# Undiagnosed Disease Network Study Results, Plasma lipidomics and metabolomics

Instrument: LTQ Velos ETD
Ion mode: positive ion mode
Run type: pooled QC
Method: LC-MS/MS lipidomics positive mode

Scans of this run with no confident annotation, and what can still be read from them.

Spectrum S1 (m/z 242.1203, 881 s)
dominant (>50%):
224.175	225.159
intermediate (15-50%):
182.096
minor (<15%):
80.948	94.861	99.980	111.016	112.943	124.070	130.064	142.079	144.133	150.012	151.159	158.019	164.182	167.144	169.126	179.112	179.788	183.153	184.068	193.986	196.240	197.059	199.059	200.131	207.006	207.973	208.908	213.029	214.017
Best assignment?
Best ion formula, uncertain: C12H20NO2S+. This scan alone may not settle the call. Much of the strong signal is not assigned to this ion.

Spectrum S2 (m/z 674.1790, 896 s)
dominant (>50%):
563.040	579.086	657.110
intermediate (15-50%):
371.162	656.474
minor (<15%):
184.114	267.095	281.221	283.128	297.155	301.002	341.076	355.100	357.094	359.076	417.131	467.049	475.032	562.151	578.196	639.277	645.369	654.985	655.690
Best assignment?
Reads as siloxane background ion. This scan alone may not settle the call.

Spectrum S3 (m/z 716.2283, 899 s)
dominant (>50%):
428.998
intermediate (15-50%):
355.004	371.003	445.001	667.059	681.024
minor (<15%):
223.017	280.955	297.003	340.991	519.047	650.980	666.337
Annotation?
Reads as siloxane background ion. This scan alone may not settle the call.

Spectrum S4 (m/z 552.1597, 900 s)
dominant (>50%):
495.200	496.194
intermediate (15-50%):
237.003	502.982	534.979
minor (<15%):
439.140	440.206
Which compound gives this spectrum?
Reads as siloxane background ion. This scan alone may not settle the call.

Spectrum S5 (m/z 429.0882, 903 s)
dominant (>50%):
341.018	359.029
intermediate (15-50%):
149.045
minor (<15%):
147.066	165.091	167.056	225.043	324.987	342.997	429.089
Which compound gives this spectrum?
Reads as siloxane background ion.

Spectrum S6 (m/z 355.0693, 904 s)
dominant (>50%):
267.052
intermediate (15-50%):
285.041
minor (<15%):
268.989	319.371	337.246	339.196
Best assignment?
Reads as siloxane background ion. This scan alone may not settle the call.

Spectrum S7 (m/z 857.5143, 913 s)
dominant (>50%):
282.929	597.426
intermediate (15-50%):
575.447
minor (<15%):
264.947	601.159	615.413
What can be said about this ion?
Best ion formula, uncertain: C43H79NaO13P+. This scan alone may not settle the call.

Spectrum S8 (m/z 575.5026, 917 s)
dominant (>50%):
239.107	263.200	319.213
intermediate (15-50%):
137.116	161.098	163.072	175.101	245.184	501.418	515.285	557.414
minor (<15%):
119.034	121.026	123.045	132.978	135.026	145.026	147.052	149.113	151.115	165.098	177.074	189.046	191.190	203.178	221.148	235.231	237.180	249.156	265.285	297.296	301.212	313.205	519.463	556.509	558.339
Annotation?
Best ion formula, uncertain: C37H67O4+. Much of the strong signal is not assigned to this ion.

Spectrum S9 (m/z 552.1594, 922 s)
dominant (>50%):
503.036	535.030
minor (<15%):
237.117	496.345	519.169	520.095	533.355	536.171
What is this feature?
Reads as siloxane background ion. This scan alone may not settle the call.

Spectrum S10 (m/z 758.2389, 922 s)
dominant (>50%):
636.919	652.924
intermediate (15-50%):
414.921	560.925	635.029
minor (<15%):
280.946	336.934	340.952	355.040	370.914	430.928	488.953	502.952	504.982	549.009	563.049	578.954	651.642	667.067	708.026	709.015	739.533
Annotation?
Reads as siloxane background ion. This scan alone may not settle the call.

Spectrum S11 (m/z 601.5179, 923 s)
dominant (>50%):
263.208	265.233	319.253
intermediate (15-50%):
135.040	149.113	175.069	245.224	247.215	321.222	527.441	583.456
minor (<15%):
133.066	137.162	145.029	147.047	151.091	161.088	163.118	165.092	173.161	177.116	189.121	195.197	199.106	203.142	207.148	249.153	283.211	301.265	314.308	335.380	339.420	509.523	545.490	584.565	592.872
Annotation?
Best ion formula, uncertain: C39H69O4+. Much of the strong signal is not assigned to this ion.

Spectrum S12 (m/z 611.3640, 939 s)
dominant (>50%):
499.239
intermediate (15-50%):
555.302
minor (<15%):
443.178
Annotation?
Best ion formula, uncertain: C40H52O3P+. Class: Benzene and substituted derivatives.
Possible structures for C40H51O3P [M+H]+ (probability): CC(C)(C)c1ccc(OP(Oc2ccc(-c3ccccc3)cc2)Oc2ccc(C(C)(C)C)cc2C(C)(C)C)c(C(C)(C)C)c1 (in silico) 10%; not listed 90%
Peak assignments: 443.178 C28H28O3P+; 499.239 C32H36O3P+; 555.302 C36H44O3P+

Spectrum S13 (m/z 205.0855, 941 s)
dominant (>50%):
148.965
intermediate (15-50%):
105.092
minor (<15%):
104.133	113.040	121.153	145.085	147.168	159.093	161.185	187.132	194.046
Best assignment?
Best ion formula, uncertain: C12H13O3+. This scan alone may not settle the call. Much of the strong signal is not assigned to this ion.

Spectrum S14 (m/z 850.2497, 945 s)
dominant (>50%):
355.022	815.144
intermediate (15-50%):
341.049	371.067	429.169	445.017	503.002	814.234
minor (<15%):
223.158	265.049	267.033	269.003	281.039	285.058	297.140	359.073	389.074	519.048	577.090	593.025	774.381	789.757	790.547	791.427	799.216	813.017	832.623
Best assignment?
Reads as siloxane background ion. This scan alone may not settle the call.

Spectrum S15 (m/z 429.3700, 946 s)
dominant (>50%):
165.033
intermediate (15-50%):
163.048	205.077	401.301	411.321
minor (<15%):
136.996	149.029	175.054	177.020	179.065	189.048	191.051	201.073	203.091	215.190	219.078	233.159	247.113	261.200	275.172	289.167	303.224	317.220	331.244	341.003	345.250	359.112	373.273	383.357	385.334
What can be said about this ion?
Ion formula C29H49O2+; adduct and structure open. This scan alone may not settle the call. Much of the strong signal is not assigned to this ion.

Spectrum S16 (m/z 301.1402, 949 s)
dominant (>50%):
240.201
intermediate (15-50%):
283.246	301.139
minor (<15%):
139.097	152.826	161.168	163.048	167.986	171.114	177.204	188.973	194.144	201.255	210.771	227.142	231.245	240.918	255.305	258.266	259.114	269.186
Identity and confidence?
Best ion formula, uncertain: C16H22NaO4+. This scan alone may not settle the call. Much of the strong signal is not assigned to this ion.
